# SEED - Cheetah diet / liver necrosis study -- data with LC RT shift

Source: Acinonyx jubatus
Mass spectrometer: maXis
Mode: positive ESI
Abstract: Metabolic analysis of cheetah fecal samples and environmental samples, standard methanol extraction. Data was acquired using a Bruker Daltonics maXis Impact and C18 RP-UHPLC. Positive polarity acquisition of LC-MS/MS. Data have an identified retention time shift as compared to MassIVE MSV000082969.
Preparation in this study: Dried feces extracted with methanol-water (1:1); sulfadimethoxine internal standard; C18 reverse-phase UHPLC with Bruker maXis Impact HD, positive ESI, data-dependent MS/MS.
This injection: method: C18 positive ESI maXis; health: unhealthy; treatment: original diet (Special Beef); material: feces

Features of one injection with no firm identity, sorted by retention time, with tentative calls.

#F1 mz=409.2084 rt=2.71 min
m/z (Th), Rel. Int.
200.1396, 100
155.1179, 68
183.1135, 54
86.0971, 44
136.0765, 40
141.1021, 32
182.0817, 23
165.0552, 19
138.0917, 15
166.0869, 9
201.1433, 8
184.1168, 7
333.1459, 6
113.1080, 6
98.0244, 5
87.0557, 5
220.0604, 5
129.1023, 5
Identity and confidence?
[M+H]+ of C19H28N4O6; a weak lead is Asn-Leu-Tyr, CC(C)CC(NC(=O)C(N)CC(N)=O)C(=O)NC(Cc1ccc(O)cc1)C(=O)O or something close to it. Likely class: Polypeptides.
Peaks:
m/z 333.1459 C17H21N2O5+ (C2H8N2O lost)
m/z 220.0604 C11H10NO4+
m/z 200.1396 C9H18N3O2+
m/z 183.1135 C9H15N2O2+
m/z 182.0817 C9H12NO3+
m/z 166.0869 C9H12NO2+
m/z 165.0552 C9H9O3+
m/z 155.1179 C8H15N2O+
m/z 141.1021 C7H13N2O+
m/z 138.0917 C8H12NO+
m/z 136.0765 C8H10NO+
m/z 129.1023 C6H13N2O+
m/z 113.1080 C6H13N2+
m/z 98.0244 C4H4NO2+
m/z 87.0557 C3H7N2O+
m/z 86.0971 C5H12N+
Chance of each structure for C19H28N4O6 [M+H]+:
Asn-Leu-Tyr, CC(C)CC(NC(=O)C(N)CC(N)=O)C(=O)NC(Cc1ccc(O)cc1)C(=O)O (42%)
Asn-Ile-Tyr, CCC(C)C(NC(=O)C(N)CC(N)=O)C(=O)NC(Cc1ccc(O)cc1)C(=O)O (10%)
other (48%)

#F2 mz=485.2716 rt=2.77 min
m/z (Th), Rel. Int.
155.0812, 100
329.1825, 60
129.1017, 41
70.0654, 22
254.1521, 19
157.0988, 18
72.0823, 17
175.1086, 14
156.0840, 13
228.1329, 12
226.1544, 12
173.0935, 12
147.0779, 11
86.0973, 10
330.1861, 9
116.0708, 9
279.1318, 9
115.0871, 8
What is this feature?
Ion C21H37N6O7+, likely [M+H]+ of C21H36N6O7; structure open.
Peaks:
m/z 329.1825 C14H25N4O5+
m/z 254.1521 C14H22O4+•
m/z 228.1329 C8H16N6O2+•
m/z 226.1544 C9H18N6O+•
m/z 175.1086 C7H15N2O3+
m/z 155.0812 C7H11N2O2+
m/z 129.1017 C6H13N2O+
m/z 116.0708 C5H10NO2+
m/z 115.0871 C5H11N2O+
m/z 86.0973 C5H12N+
m/z 70.0654 C4H8N+

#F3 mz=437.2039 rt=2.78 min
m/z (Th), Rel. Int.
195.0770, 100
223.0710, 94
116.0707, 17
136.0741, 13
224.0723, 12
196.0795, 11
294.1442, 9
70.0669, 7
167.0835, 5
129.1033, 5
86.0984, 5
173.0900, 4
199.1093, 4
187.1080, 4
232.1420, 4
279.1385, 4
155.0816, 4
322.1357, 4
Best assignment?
Best ion formula, uncertain: C20H29N4O7+.
Peaks:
m/z 223.0710 C10H11N2O4+
m/z 195.0770 C9H11N2O3+
m/z 129.1033 C6H13N2O+
m/z 116.0707 C5H10NO2+

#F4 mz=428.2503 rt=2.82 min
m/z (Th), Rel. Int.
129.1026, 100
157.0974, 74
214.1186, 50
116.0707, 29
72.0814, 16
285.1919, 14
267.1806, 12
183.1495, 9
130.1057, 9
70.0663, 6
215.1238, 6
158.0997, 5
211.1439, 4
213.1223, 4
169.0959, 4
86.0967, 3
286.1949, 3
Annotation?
[M+H]+ of C19H33N5O6; a weak lead is CC(C)C(NC(=O)CN)C(=O)NCC(=O)NC(C(=O)N1CCCC1C(=O)O)C(C)C or something close to it. Likely class: Polypeptides.
Peaks:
m/z 285.1919 C13H25N4O3+
m/z 267.1806 C12H27O6+
m/z 214.1186 C9H16N3O3+
m/z 211.1439 C11H19N2O2+
m/z 183.1495 C10H19N2O+
m/z 157.0974 C7H13N2O2+
m/z 129.1026 C6H13N2O+
m/z 116.0707 C5H10NO2+
m/z 72.0814 C4H10N+
m/z 70.0663 C4H8N+
Chance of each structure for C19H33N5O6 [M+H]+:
CC(C)C(NC(=O)CN)C(=O)NCC(=O)NC(C(=O)N1CCCC1C(=O)O)C(C)C (60%)
other (40%)

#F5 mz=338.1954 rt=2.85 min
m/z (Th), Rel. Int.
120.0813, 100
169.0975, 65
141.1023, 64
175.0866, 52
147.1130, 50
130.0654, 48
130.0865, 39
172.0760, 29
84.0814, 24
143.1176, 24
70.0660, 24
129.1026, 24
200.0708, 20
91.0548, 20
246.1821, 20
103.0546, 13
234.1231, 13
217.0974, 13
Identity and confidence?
Small ions: 147.1130 C6H15N2O2+, 141.1023 C7H13N2O+, 130.0865 C6H12NO2+, 130.0654 C9H8N+, 129.1026 C6H13N2O+, 120.0813 C8H10N+, 103.0546 C8H7+, 91.0548 C7H7+, 84.0814 C5H10N+. Often a marker: 130.0654 (indole methylene), 120.0813 (phenylalanine immonium), 91.0548 (benzyl or tropylium); isomers are possible.

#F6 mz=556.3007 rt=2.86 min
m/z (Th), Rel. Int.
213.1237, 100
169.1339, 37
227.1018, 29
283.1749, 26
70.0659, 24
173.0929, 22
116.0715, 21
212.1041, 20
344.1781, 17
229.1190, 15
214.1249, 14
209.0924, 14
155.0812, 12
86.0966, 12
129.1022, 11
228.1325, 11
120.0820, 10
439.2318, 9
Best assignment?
Small ions: 173.0929 C7H13N2O3+, 169.1339 C9H17N2O+, 129.1022 C6H13N2O+, 86.0966 C5H12N+.

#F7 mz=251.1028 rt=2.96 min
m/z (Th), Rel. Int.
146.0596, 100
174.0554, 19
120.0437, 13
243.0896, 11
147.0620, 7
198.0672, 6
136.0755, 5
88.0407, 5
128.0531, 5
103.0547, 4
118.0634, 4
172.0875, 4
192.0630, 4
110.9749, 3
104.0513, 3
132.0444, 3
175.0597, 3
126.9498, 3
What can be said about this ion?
Ion C12H15N2O4+, likely [M+H]+ of C12H14N2O4; structure open. A better scan would help confirm this.
Peaks:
m/z 174.0554 C10H8NO2+ (C2H7NO2 lost)
m/z 146.0596 C9H8NO+
m/z 136.0755 C8H10NO+
m/z 120.0437 C7H6NO+
m/z 103.0547 C8H7+
Chance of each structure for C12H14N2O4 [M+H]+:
2-acetamido-4-(2-aminophenyl)-4-oxobutanoic acid, CC(=O)NC(CC(=O)c1ccccc1N)C(=O)O (9%)
4-(2-acetamidophenyl)-2-amino-4-oxobutanoic acid, CC(=O)Nc1ccccc1C(=O)CC(N)C(=O)O (5%)
other (86%)

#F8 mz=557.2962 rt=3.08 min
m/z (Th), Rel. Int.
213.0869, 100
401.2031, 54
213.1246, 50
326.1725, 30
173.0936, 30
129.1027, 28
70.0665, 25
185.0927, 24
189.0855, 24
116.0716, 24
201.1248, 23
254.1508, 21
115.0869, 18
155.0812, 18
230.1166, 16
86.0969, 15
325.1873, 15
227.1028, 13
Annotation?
Small ions: 129.1027 C6H13N2O+, 115.0869 C5H11N2O+, 86.0969 C5H12N+. Often a marker: 86.0969 (leucine or isoleucine immonium); isomers are possible.

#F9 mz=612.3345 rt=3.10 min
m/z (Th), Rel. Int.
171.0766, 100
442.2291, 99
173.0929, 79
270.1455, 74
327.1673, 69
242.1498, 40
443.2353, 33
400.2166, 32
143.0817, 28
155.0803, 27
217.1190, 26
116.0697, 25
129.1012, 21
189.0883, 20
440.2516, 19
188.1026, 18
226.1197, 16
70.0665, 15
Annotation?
Best ion formula, uncertain: C27H46N7O9+. This ion alone may not settle the call.
Peaks:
m/z 442.2291 C19H32N5O7+
m/z 440.2516 C20H34N5O6+
m/z 400.2166 C12H30N7O8+
m/z 327.1673 C14H23N4O5+
m/z 270.1455 C12H20N3O4+
m/z 242.1498 C11H20N3O3+
m/z 226.1197 C10H16N3O3+
m/z 217.1190 C9H17N2O4+
m/z 188.1026 C7H14N3O3+
m/z 173.0929 C7H13N2O3+
m/z 171.0766 C7H11N2O3+
m/z 155.0803 C5H9N5O+•
m/z 143.0817 C6H11N2O2+

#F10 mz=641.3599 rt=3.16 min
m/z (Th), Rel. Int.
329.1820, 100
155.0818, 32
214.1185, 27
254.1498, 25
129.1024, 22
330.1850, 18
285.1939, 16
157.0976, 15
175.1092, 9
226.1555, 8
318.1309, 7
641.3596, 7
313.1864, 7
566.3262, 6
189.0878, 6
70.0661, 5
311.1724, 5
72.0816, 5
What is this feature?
[M+H]+ of C28H48N8O9; a weak lead is CC(C)C(NC(=O)CN)C(=O)NCC(=O)NC(C(=O)N1CCCC1C(=O)NCC(=O)NC(C(=O)NCC(=O)O)C(C)C)C(C)C or something close to it.
Peaks:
m/z 641.3596 C28H49N8O9+ precursor
m/z 313.1864 C13H29O8+
m/z 254.1498 C12H20N3O3+
m/z 226.1555 C11H20N3O2+
m/z 214.1185 C9H16N3O3+
m/z 157.0976 C7H13N2O2+
m/z 155.0818 C7H11N2O2+
m/z 129.1024 C6H13N2O+
m/z 72.0816 C4H10N+
m/z 70.0661 C4H8N+
Chance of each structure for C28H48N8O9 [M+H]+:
CC(C)C(NC(=O)CN)C(=O)NCC(=O)NC(C(=O)N1CCCC1C(=O)NCC(=O)NC(C(=O)NCC(=O)O)C(C)C)C(C)C (59%)
other (41%)

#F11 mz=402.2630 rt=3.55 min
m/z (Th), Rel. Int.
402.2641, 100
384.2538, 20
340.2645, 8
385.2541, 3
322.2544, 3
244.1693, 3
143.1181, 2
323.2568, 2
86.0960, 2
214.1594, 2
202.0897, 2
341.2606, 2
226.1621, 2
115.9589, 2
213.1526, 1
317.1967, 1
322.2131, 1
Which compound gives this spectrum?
Ion C24H36NO4+, likely [M+H]+ of C24H35NO4; structure open.
Peaks:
m/z 402.2641 C24H36NO4+ precursor
m/z 384.2538 C24H34NO3+ (H2O lost)
m/z 340.2645 C23H34NO+ (CH2O3 lost)
m/z 322.2544 C23H32N+ (CH4O4 lost)
m/z 244.1693 C16H22NO+
m/z 214.1594 C15H20N+
m/z 86.0960 C5H12N+

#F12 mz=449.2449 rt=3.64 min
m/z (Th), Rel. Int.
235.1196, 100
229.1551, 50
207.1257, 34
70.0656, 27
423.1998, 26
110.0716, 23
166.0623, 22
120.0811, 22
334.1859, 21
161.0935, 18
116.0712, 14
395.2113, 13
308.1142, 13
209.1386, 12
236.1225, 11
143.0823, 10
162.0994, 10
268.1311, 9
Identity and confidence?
Probably not a sample metabolite as such: magnesium adduct ion, MgC17H37N4O8+.

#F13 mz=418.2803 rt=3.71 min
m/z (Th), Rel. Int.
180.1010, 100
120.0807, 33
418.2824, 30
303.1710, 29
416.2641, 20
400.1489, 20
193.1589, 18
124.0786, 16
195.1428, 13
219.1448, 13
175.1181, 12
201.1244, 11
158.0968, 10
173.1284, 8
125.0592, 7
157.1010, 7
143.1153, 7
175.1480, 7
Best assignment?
Best ion formula, uncertain: C21H40NO7+. A better scan would help confirm this.

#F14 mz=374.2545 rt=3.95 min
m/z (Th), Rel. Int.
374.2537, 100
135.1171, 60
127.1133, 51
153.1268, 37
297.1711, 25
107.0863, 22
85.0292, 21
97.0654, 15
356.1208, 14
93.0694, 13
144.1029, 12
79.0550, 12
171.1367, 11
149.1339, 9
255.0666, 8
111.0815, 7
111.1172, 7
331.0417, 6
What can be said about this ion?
Ion C19H36NO6+, likely [M+H]+ of C19H35NO6; structure open.
Peaks:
m/z 374.2537 C19H36NO6+ precursor
m/z 297.1711 C16H25O5+ (C3H11NO lost)
m/z 153.1268 C10H17O+
m/z 144.1029 C7H14NO2+
m/z 135.1171 C10H15+
m/z 111.1172 C8H15+
m/z 111.0815 C7H11O+
m/z 107.0863 C8H11+
m/z 97.0654 C6H9O+
m/z 93.0694 C7H9+
m/z 85.0292 C4H5O2+
m/z 79.0550 C6H7+
Chance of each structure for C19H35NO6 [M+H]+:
CCCCCC(O)C1CCC(CC(=O)OC(CC(=O)[O-])C[N+](C)(C)C)O1 (in silico) (12%)
other (88%)

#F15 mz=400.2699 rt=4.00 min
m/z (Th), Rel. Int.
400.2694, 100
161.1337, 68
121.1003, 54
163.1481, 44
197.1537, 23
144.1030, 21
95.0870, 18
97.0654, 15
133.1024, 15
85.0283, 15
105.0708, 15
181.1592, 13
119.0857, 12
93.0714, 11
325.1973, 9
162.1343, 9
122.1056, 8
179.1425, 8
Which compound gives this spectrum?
Tentatively the lipid CAR 14:2;O2 (C21H37NO6, [M+H]+). A better scan would help confirm this.
Peaks:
m/z 400.2694 C21H38NO6+ precursor
m/z 197.1537 C12H21O2+
m/z 181.1592 C12H21O+
m/z 179.1425 C12H19O+
m/z 163.1481 C12H19+
m/z 161.1337 C12H17+
m/z 144.1030 C7H14NO2+
m/z 133.1024 C10H13+
m/z 119.0857 C9H11+
m/z 105.0708 C8H9+
m/z 97.0654 C6H9O+
m/z 85.0283 C4H5O2+

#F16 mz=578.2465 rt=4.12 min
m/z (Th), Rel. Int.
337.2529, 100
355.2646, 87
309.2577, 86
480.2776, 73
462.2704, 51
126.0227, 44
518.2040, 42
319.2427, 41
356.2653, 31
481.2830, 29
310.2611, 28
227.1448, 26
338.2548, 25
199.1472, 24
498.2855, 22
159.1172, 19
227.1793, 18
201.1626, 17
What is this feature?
Ion C26H44NO9S2+, likely [M+H]+ of C26H43NO9S2; structure open. Likely class: Steroids and steroid derivatives.
Peaks:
m/z 480.2776 C26H42NO5S+ (H2O4S lost)
m/z 355.2646 C24H35O2+
m/z 337.2529 C24H33O+
m/z 319.2427 C24H31+
m/z 309.2577 C23H33+
m/z 227.1793 C17H23+
m/z 159.1172 C12H15+
m/z 126.0227 C2H8NO3S+
Chance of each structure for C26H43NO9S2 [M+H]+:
CC(CCC(=O)NCCS(=O)(=O)O)C1CCC2C3CCC4CC(OS(=O)(=O)O)CCC4(C)C3CC(=O)C12C (in silico) (15%)
other (85%)

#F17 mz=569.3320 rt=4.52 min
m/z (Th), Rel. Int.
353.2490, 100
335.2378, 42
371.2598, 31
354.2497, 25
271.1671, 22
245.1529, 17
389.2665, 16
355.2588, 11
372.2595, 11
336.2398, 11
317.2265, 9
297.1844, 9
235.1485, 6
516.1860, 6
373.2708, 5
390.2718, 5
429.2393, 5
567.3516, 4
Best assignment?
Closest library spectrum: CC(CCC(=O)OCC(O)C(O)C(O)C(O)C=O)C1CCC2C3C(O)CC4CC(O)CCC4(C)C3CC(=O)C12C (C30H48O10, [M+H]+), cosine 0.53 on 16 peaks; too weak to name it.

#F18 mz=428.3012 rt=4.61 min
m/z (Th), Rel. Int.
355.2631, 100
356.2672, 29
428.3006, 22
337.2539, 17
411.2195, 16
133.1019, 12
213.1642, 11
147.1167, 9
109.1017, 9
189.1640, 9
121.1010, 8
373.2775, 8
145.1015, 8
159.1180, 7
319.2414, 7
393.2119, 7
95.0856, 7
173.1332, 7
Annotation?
Best ion formula, uncertain: C23H42NO6+. A better scan would help confirm this. Much of the strong signal is not assigned to this ion.

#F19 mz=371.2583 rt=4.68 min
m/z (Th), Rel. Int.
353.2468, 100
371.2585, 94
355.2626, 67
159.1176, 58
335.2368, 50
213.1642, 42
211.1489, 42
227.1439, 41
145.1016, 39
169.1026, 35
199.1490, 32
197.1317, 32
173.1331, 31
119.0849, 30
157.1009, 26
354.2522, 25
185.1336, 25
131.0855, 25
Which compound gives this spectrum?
Ion C24H35O3+, likely [M+H-2H2O]+ of C24H38O5; structure open. Likely class: Steroids and steroid derivatives.
Peaks:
m/z 371.2585 C24H35O3+ precursor
m/z 335.2368 C24H31O+ (2 H2O lost)
m/z 227.1439 C16H19O+
m/z 213.1642 C16H21+
m/z 211.1489 C16H19+
m/z 199.1490 C15H19+
m/z 185.1336 C14H17+
m/z 173.1331 C13H17+
m/z 159.1176 C12H15+
m/z 157.1009 C12H13+
m/z 145.1016 C11H13+
m/z 131.0855 C10H11+
m/z 119.0849 C9H11+
Chance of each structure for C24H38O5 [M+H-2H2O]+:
3-Dehydrocholic acid, CC(CCC(=O)O)C1CCC2C3C(O)CC4CC(=O)CCC4(C)C3CC(O)C12C (16%)
CC(CCC(=O)O)C1CCC2C3CCC4CC(O)CC(=O)C4(C)C3CC(O)C12C (8%)
6beta,12alpha-Dihydroxy-3-oxo-5beta-cholan-24-oic Acid, CC(CCC(=O)O)C1CCC2C3CC(O)C4CC(=O)CCC4(C)C3CC(O)C12C (4%)
other (72%)

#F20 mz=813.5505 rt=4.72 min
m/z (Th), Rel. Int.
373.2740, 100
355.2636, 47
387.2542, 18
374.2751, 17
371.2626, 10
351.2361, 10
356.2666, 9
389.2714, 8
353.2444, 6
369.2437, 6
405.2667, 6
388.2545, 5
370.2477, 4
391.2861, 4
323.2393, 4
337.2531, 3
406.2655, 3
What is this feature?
Best ion formula, uncertain: C48H77O10+.
Peaks:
m/z 391.2861 C24H39O4+
m/z 387.2542 C24H35O4+
m/z 373.2740 C24H37O3+
m/z 369.2437 C24H33O3+
m/z 355.2636 C24H35O2+

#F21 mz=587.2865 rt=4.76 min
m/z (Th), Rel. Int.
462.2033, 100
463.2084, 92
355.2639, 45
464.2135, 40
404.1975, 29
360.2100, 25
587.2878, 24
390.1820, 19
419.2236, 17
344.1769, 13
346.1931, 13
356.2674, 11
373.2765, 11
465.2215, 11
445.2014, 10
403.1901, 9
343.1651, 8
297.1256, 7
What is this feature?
Ion C33H39N4O6+, likely [M+H]+ of C33H38N4O6; structure open. Likely class: Tetrapyrroles and derivatives.
Peaks:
m/z 587.2878 C33H39N4O6+ precursor
m/z 462.2033 C26H28N3O5+
m/z 445.2014 C28H29O5+
m/z 404.1975 C24H26N3O3+
m/z 390.1820 C23H24N3O3+
m/z 373.2765 C27H35N+•
m/z 360.2100 C25H28O2+•
m/z 346.1931 C22H24N3O+
m/z 344.1769 C22H22N3O+
m/z 343.1651 C19H23N2O4+
Chance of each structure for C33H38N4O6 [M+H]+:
C=CC1=C(C)C(=O)NC1=CC1=NC(=Cc2[nH]c(CC3NC(=O)C(CC)=C3C)c(C)c2CCC(=O)O)C(CCC(=O)O)=C1C (in silico) (12%)
other (88%)

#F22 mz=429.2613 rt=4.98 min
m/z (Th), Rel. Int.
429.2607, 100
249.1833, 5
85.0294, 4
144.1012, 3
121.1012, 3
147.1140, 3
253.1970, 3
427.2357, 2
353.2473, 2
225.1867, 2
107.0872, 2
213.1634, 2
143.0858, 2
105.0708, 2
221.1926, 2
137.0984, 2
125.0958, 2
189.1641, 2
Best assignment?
Best ion formula, uncertain: C24H38NaO5+.
Peaks:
m/z 429.2607 C24H38NaO5+ precursor
m/z 353.2473 C24H33O2+ (H5NaO3 lost)
m/z 249.1833 C14H26NaO2+
m/z 213.1634 C16H21+
m/z 189.1641 C14H21+
m/z 143.0858 C11H11+
m/z 125.0958 C8H13O+
m/z 121.1012 C9H13+
m/z 105.0708 C8H9+
m/z 85.0294 C4H5O2+

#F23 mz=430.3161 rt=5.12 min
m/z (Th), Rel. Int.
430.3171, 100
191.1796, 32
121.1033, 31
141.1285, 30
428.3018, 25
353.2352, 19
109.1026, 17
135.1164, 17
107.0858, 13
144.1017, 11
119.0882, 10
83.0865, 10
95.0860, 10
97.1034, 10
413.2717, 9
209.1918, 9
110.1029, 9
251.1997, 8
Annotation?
Best ion formula, uncertain: C23H44NO6+.

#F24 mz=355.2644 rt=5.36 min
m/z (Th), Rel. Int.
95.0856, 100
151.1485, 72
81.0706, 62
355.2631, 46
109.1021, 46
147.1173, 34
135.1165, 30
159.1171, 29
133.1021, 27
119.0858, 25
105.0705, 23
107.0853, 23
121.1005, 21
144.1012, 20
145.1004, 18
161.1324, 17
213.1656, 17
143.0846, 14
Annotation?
Ion C24H35O2+, likely [M+H-2H2O]+ of C24H38O4; structure open. Likely class: Steroids and steroid derivatives.
Peaks:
m/z 355.2631 C24H35O2+ precursor
m/z 161.1324 C12H17+
m/z 159.1171 C12H15+
m/z 151.1485 C11H19+
m/z 147.1173 C11H15+
m/z 135.1165 C10H15+
m/z 133.1021 C10H13+
m/z 121.1005 C9H13+
m/z 119.0858 C9H11+
m/z 109.1021 C8H13+
m/z 107.0853 C8H11+
m/z 105.0705 C8H9+
m/z 95.0856 C7H11+
m/z 81.0706 C6H9+
Chance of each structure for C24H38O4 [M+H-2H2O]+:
Apocholic acid, CC(CCC(=O)O)C1CCC2=C3CCC4CC(O)CCC4(C)C3CC(O)C21C (19%)
CC(CCC(=O)O)C1CCC2C3C(O)CC4CCC=CC4(C)C3CC(O)C12C (7%)
other (74%)

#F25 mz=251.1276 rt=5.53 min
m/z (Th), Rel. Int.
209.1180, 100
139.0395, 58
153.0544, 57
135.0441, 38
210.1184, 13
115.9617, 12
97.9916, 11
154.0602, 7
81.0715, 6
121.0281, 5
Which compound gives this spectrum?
Ion C14H19O4+, likely [M+H]+ of C14H18O4; structure open.
Peaks:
m/z 209.1180 C12H17O3+ (C2H2O lost)
m/z 153.0544 C8H9O3+ (C6H10O lost)
m/z 139.0395 C7H7O3+
m/z 135.0441 C8H7O2+
m/z 121.0281 C7H5O2+
